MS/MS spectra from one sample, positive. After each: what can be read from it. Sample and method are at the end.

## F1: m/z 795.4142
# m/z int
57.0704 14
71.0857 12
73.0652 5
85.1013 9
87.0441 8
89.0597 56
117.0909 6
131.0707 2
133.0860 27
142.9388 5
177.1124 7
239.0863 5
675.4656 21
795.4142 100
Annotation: Fragments with one fitting formula: 133.0860 C6H13O3+, 117.0909 C6H13O2+, 89.0597 C4H9O2+, 87.0441 C4H7O2+, 85.1013 C6H13+, 73.0652 C4H9O+, 71.0857 C5H11+, 57.0704 C4H9+. Possible markers: 133.0860 (polyethylene glycol unit), 89.0597 (polyethylene glycol unit). Observed at 405 s.

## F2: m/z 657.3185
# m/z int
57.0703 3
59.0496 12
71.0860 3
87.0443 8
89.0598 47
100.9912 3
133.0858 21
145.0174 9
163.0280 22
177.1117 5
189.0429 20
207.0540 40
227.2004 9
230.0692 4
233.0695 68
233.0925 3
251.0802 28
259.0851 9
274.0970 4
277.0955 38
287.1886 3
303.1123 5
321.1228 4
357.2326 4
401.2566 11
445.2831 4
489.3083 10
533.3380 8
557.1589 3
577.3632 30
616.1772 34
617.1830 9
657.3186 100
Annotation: Precursor loses SO3 to 577.3632. Fragments with one fitting formula: 133.0858 C6H13O3+, 89.0598 C4H9O2+, 87.0443 C4H7O2+, 71.0860 C5H11+, 59.0496 C3H7O+. Possible markers: 133.0858 (polyethylene glycol unit), 89.0598 (polyethylene glycol unit). Observed at 403 s.

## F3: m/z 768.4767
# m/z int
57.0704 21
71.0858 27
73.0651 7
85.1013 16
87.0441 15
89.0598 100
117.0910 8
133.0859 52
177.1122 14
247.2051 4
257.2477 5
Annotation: Best ion formula, uncertain: C34H74NO15S+. (p = 0.58). Observed at 405 s.
Peak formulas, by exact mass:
  m/z 57.0704 C4H9+
  m/z 71.0858 C5H11+
  m/z 73.0651 C4H9O+
  m/z 85.1013 C6H13+
  m/z 87.0441 C4H7O2+
  m/z 89.0598 C4H9O2+
  m/z 117.0910 C6H13O2+
  m/z 133.0859 C6H13O3+
  m/z 177.1122 C8H17O4+
  m/z 247.2051 C17H27O+
  m/z 257.2477 C16H33O2+
Chance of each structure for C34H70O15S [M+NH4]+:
  CCCCCCCCCCCCOCCOCCOCCOCCOCCOCCOCCOCCOCCOCCOCCOS(=O)(=O)O: 49%
  not listed: 51%

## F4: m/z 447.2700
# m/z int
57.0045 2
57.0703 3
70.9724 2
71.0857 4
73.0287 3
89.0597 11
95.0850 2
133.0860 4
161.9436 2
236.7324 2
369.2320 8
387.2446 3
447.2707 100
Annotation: Fragments with one fitting formula: 133.0860 C6H13O3+, 95.0850 C7H11+, 89.0597 C4H9O2+, 73.0287 C3H5O2+, 71.0857 C5H11+, 57.0703 C4H9+. Possible markers: 133.0860 (polyethylene glycol unit), 89.0597 (polyethylene glycol unit). Observed at 417 s.

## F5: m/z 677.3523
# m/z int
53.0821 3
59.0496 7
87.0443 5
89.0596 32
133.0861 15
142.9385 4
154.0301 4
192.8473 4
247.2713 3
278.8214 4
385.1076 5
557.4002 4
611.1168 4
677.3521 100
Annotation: Fragments with one fitting formula: 133.0861 C6H13O3+, 89.0596 C4H9O2+, 87.0443 C4H7O2+, 59.0496 C3H7O+. Possible markers: 133.0861 (polyethylene glycol unit), 89.0596 (polyethylene glycol unit). Observed at 429 s.

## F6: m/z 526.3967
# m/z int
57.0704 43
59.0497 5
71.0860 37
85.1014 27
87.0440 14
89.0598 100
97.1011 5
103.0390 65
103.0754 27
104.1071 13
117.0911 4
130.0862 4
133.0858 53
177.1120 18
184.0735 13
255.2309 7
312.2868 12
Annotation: [M+NH4]+ of C26H52O9; a weak lead is CCCCCCCCCCCCOCCOCCOCCOCCOCCOCCOCC(=O)O or something close to it. (p = 0.62). Observed at 428 s.
Peak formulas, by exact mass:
  m/z 57.0704 C4H9+
  m/z 59.0497 C3H7O+
  m/z 71.0860 C5H11+
  m/z 85.1014 C6H13+
  m/z 87.0440 C4H7O2+
  m/z 89.0598 C4H9O2+
  m/z 97.1011 C7H13+
  m/z 103.0390 C4H7O3+
  m/z 103.0754 C5H11O2+
  m/z 117.0911 C6H13O2+
  m/z 133.0858 C6H13O3+
  m/z 177.1120 C8H17O4+
  m/z 184.0735 C9H12O4+•
Chance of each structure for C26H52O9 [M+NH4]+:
  CCCCCCCCCCCCOCCOCCOCCOCCOCCOCCOCC(=O)O: 62%
  CCCCCCCCOCCOCCOCCOCCOCCOCCOCC(=O)OC(C)(C)C: 5%
  not listed: 33%

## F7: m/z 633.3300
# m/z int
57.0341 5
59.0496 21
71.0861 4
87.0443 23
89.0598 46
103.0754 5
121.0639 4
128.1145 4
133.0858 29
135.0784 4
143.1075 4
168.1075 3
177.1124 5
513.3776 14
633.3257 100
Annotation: Fragments with one fitting formula: 133.0858 C6H13O3+, 103.0754 C5H11O2+, 89.0598 C4H9O2+, 87.0443 C4H7O2+, 71.0861 C5H11+, 59.0496 C3H7O+, 57.0341 C3H5O+. Possible markers: 133.0858 (polyethylene glycol unit), 89.0598 (polyethylene glycol unit). Observed at 429 s.

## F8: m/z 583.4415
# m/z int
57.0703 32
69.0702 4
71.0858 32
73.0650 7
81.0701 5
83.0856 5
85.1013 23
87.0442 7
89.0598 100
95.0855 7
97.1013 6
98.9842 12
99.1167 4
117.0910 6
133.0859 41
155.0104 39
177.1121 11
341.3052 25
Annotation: Likely Polidocanol, CCCCCCCCCCCCOCCOCCOCCOCCOCCOCCOCCOCCOCCO or a close isomer (C30H62O10, [M+H]+). (p = 0.83). Observed at 404 s.
Peak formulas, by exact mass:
  m/z 57.0703 C4H9+
  m/z 69.0702 C5H9+
  m/z 71.0858 C5H11+
  m/z 73.0650 C4H9O+
  m/z 81.0701 C6H9+
  m/z 83.0856 C6H11+
  m/z 85.1013 C6H13+
  m/z 87.0442 C4H7O2+
  m/z 89.0598 C4H9O2+
  m/z 95.0855 C7H11+
  m/z 97.1013 C7H13+
  m/z 99.1167 C7H15+
  m/z 117.0910 C6H13O2+
  m/z 133.0859 C6H13O3+
  m/z 177.1121 C8H17O4+
Chance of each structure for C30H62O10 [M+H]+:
  Polidocanol, CCCCCCCCCCCCOCCOCCOCCOCCOCCOCCOCCOCCOCCO: 83%
  not listed: 17%

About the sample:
Species: Mus musculus
Instrument: Q Exactive
Extract: methanol-water (4:1)
Treatment: sleep deprivation
Material: serum
Strain: C57BL/6N
Method: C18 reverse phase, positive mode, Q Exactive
Study: ONR Primary - plasma
Tags: sleep, GNPS, plasma, metabolomics
